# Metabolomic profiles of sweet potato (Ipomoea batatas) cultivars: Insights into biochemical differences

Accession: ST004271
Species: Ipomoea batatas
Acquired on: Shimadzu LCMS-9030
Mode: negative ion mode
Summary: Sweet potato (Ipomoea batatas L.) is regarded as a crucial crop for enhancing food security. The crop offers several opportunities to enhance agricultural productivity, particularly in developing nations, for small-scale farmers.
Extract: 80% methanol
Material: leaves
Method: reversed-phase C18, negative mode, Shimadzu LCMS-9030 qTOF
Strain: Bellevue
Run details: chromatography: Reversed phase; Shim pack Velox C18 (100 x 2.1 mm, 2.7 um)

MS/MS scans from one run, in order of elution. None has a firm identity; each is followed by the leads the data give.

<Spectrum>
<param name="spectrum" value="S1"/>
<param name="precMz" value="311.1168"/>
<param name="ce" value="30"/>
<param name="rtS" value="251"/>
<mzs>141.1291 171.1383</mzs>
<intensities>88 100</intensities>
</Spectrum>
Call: Ion C12H23O7S-, likely [M-H]- of C12H24O7S; structure open. This scan alone may not settle the call. Estimated probability 0.80.
Peaks:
171.1383: C10H19O2-
141.1291: C9H17O-
Structure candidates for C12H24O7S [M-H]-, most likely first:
10% CC(CCCCCCCC(O)CC(=O)O)OS(=O)(=O)O (in silico)
90% other

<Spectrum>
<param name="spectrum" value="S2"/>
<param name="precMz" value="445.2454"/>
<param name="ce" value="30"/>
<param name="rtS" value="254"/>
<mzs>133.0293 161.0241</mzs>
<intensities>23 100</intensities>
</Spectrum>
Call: Ion formula probably C22H37O9-. This ion alone may not settle the call. Estimated probability 0.69.
Peaks:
161.0241: C9H5O3-
133.0293: C8H5O2-

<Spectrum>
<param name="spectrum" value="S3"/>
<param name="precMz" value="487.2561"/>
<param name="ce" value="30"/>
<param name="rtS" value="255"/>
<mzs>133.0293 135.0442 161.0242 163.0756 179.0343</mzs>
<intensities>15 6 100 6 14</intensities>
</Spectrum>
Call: Ion formula probably C24H39O10-. Estimated probability 0.60. The spectrum may be mixed.
Peaks:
179.0343: C9H7O4-
163.0756: C10H11O2-
161.0242: C9H5O3-
135.0442: C8H7O2-
133.0293: C8H5O2-

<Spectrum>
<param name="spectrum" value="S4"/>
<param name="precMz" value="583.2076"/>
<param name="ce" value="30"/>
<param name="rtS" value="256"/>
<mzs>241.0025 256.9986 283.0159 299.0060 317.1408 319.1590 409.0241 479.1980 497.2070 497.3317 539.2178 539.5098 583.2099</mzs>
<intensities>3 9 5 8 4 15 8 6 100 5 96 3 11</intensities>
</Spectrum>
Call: Mass differences fit CO2 to 539.2178, C3H2O3 to 497.2070.

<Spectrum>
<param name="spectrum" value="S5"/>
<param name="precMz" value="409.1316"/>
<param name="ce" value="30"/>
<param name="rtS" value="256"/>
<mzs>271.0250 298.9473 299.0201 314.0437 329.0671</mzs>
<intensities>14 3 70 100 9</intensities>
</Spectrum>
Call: Reads as multiply charged ion. This ion alone may not settle the call. Estimated probability 0.90. The spectrum may be mixed.

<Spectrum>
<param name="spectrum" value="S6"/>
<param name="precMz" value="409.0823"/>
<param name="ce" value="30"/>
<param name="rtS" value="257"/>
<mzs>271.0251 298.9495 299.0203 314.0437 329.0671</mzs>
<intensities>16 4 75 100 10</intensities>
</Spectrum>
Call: Candidate ion formulas, none certain: C17H18N2O8P-, score 0.25; C16H17N4O7S-, score 0.11; C19H22ClN2O2S2-, score 0.11. The spectrum may be mixed.

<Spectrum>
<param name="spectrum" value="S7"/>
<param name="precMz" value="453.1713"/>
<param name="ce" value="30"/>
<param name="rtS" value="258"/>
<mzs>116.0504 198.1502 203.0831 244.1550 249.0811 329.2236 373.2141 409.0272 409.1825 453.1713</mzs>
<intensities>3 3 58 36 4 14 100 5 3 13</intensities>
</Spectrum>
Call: Ion C21H29N2O7S-, likely [M-H]- of C21H30N2O7S; structure open. Estimated probability 0.84.
Peaks:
453.1713: precursor
373.2141: C21H29N2O4- loss of SO3
329.2236: C20H29N2O2-
249.0811: C10H17O5S-
244.1550: C12H22NO4-
203.0831: C11H11N2O2-
Structure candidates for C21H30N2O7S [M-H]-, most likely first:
13% O=C(CCCCCCCCCOS(=O)(=O)O)NC(Cc1c[nH]c2ccccc12)C(=O)O (in silico)
5% CC(CCCCCCCC(=O)NC(Cc1c[nH]c2ccccc12)C(=O)O)OS(=O)(=O)O (in silico)
82% other

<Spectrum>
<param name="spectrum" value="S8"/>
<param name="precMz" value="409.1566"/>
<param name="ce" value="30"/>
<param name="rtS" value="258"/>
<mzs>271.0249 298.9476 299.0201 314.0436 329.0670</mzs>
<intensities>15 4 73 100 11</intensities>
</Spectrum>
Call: Reads as multiply charged ion. This ion alone may not settle the call. Estimated probability 0.90. The spectrum may be mixed.

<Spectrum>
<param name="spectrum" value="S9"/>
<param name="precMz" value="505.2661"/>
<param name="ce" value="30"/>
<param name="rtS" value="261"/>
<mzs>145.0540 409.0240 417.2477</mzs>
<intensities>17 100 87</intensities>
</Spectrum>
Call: Ion formula probably C24H41O11-. This scan alone may not settle the call. Some main peaks are unassigned, so the spectrum may be mixed.

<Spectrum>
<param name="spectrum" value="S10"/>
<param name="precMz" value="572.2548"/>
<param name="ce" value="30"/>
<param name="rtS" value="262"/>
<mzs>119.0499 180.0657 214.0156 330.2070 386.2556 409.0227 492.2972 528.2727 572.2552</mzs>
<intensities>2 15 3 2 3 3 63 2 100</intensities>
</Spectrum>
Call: Ion C27H42NO10S-, likely [M-H]- of C27H43NO10S; structure open. Estimated probability 0.76.
Peaks:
572.2552: precursor
492.2972: C27H42NO7- loss of SO3
386.2556: C20H36NO6-
180.0657: C9H10NO3-

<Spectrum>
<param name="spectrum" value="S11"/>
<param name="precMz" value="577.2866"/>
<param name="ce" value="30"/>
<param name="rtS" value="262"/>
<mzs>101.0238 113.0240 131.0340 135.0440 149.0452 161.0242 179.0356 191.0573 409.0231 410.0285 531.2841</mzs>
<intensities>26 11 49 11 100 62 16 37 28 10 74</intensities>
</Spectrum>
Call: By mass alone: 113.0240 C5H5O3-, 101.0238 C4H5O3-. Candidate ion formulas, none certain: C28H49O8S2-, score 0.09.

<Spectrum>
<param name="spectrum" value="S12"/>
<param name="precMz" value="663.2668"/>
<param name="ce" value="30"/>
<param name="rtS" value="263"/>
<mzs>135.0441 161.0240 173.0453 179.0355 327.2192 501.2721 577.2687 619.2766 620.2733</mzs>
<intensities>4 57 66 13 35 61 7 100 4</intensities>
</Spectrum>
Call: Ion C33H43O14-, likely [M-H]- of C33H44O14; structure open. Estimated probability 0.71.
Peaks:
619.2766: C32H43O12- loss of CO2
179.0355: C9H7O4-
173.0453: C7H9O5-
161.0240: C9H5O3-
135.0441: C8H7O2-

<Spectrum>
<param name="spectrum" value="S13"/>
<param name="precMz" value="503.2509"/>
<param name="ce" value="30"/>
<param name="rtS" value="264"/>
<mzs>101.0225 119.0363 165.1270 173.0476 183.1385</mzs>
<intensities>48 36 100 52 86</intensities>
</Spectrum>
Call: Ion formula probably C24H39O11-. This scan alone may not settle the call.

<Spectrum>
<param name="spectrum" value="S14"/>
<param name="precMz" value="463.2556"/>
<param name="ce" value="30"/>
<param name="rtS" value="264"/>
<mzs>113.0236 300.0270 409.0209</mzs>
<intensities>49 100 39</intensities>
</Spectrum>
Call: Ion formula probably C22H39O10-. This scan alone may not settle the call. Some main peaks are unassigned, so the spectrum may be mixed.

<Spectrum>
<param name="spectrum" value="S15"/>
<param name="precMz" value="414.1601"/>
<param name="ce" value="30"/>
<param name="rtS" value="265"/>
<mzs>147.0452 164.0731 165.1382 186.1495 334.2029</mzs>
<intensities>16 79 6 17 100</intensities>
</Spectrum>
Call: Ion C19H28NO7S-, likely [M-H]- of C19H29NO7S; structure open. Estimated probability 0.89.
Peaks:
334.2029: C19H28NO4- loss of SO3
186.1495: C10H20NO2-
147.0452: C9H7O2-
Structure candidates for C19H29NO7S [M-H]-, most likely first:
14% O=C(CCCCCCCCCOS(=O)(=O)O)NC(Cc1ccccc1)C(=O)O (in silico)
86% other

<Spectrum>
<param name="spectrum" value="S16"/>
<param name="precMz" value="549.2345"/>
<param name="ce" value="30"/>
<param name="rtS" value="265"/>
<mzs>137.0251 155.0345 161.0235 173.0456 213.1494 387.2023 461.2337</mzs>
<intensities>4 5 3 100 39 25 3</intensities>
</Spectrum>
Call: Ion C28H37O11-, likely [M-H]- of C28H38O11; structure open. Estimated probability 0.72.
Peaks:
387.2023: C19H31O8-
213.1494: C12H21O3-
173.0456: C7H9O5-
155.0345: C7H7O4-
137.0251: C7H5O3-

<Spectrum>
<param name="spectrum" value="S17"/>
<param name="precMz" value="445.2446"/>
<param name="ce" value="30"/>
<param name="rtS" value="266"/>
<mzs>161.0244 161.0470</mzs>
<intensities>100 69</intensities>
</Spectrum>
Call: Ion formula probably C22H37O9-. This ion alone may not settle the call. Estimated probability 0.60.
Peaks:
161.0244: C9H5O3-

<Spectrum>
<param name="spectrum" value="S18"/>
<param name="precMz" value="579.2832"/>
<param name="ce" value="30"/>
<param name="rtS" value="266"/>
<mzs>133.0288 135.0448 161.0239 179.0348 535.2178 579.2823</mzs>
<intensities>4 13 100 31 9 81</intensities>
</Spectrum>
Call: Tentatively CC(C)C1(O)CCC2(C)C(OC3OC(COC(=O)C=Cc4ccc(O)c(O)c4)C(O)C(O)C3O)CCC(C)(O)C2C1 or a related isomer (C30H44O11, [M-H]-). Estimated probability 0.51.
Peaks:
579.2823: precursor
535.2178: C27H35O11- loss of C3H8
179.0348: C9H7O4-
161.0239: C9H5O3-
135.0448: C8H7O2-
133.0288: C8H5O2-
Structure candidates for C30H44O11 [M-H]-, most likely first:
32% CC(C)C1(O)CCC2(C)C(OC3OC(COC(=O)C=Cc4ccc(O)c(O)c4)C(O)C(O)C3O)CCC(C)(O)C2C1
4% CC(C)C1CCC2(C)C(O)CCC(C)(O)C2C1OC1OC(COC(=O)C=Cc2ccc(O)c(O)c2)C(O)C(O)C1O (in silico)
64% other

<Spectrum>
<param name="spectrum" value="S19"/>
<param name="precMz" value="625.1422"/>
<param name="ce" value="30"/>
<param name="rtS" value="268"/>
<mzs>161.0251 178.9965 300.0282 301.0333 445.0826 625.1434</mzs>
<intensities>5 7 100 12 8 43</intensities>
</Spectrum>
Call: Likely Quercetin 3-O-sophoroside, O=c1c(OC2OC(CO)C(O)C(O)C2OC2OC(CO)C(O)C(O)C2O)c(-c2ccc(O)c(O)c2)oc2cc(O)cc(O)c12 or a close isomer (C27H30O17, [M-H]-). Estimated probability 0.84.
Peaks:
625.1434: precursor
445.0826: C14H21O16-
300.0282: C15H8O7-•
161.0251: C9H5O3-

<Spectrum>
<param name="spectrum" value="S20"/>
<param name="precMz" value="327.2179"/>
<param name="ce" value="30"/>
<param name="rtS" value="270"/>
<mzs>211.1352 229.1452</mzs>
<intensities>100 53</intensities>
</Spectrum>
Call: The ion is C18H31O5-. This scan alone may not settle the call.

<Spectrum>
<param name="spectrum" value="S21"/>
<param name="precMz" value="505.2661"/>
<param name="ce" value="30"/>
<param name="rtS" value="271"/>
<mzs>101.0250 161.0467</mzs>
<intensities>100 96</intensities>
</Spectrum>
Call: Ion formula probably C24H41O11-. This scan alone may not settle the call. Estimated probability 0.78.
Peaks:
101.0250: C4H5O3-

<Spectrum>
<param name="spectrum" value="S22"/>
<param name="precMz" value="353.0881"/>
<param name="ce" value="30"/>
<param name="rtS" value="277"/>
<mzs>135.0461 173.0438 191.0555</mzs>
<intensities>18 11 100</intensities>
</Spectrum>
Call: [M-H]- of C16H18O9: Chlorogenic Acid, O=C(C=Cc1ccc(O)c(O)c1)OC1CC(O)(C(=O)O)CC(O)C1O, or an isomer much like it. Estimated probability 0.97.
Peaks:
191.0555: C7H11O6-
Structure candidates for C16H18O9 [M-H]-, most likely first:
44% Chlorogenic Acid, O=C(C=Cc1ccc(O)c(O)c1)OC1CC(O)(C(=O)O)CC(O)C1O
56% other

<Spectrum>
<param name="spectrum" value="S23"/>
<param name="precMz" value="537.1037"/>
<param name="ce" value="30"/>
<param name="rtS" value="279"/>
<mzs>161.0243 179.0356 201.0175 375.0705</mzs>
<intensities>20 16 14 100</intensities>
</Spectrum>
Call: Ion formula probably C27H21O12-. Estimated probability 0.62.
Peaks:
375.0705: C18H15O9-
179.0356: C9H7O4-
161.0243: C9H5O3-

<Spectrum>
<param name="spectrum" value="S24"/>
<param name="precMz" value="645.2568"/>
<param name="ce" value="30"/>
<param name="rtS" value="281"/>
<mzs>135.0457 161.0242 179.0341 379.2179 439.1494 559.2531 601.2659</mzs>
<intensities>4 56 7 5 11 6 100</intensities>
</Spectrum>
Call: Ion formula probably C33H41O13-. Estimated probability 0.67.
Peaks:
601.2659: C32H41O11- loss of CO2
559.2531: C30H39O10- loss of C3H2O3
179.0341: C9H7O4-
161.0242: C9H5O3-

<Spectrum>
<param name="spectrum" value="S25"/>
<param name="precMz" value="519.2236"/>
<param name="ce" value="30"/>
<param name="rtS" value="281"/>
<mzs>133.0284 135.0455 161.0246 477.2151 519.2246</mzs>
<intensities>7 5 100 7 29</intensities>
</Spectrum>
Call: Ion formula probably C27H35O10-. Estimated probability 0.73.
Peaks:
519.2246: precursor
161.0246: C9H5O3-
135.0455: C8H7O2-
133.0284: C8H5O2-

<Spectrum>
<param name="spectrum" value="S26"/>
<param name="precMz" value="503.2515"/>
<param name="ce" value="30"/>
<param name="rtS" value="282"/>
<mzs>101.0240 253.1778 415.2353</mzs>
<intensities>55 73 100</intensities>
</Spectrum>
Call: Ion formula probably C24H39O11-. Estimated probability 0.88.
Peaks:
415.2353: C21H35O8- loss of C3H4O3
101.0240: C4H5O3-

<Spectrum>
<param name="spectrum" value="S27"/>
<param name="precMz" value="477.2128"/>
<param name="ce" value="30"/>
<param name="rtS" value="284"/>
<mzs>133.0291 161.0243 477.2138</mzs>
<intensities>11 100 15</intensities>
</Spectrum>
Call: Ion C25H33O9-, likely [M-H]- of C25H34O9; structure open. Estimated probability 0.99.
Peaks:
477.2138: precursor
161.0243: C9H5O3-
133.0291: C8H5O2-

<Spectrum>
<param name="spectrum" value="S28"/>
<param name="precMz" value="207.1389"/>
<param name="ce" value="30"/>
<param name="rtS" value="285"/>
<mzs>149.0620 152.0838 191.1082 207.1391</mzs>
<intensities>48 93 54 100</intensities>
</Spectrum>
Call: Ion C13H19O2-, likely [M-H]- of C13H20O2; structure open. Estimated probability 0.77.
Peaks:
207.1391: precursor
191.1082: C12H15O2- loss of CH4
152.0838: C9H12O2-•
Structure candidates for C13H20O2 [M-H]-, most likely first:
6% 3-hexyl-5-methoxyphenol, CCCCCCc1cc(O)cc(OC)c1
5% Cc1c(O)c(C(C)C)cc(O)c1C(C)C (in silico)
89% other

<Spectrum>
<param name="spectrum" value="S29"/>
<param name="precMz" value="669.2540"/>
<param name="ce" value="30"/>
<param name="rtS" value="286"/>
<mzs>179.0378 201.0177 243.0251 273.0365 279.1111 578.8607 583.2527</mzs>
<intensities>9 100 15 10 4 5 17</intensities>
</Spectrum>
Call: Ion formula probably C33H42NaO13-. This ion alone may not settle the call. Estimated probability 0.78.
Peaks:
583.2527: C30H40NaO10- loss of C3H2O3
273.0365: C12H10NaO6-
201.0177: C9H6NaO4-
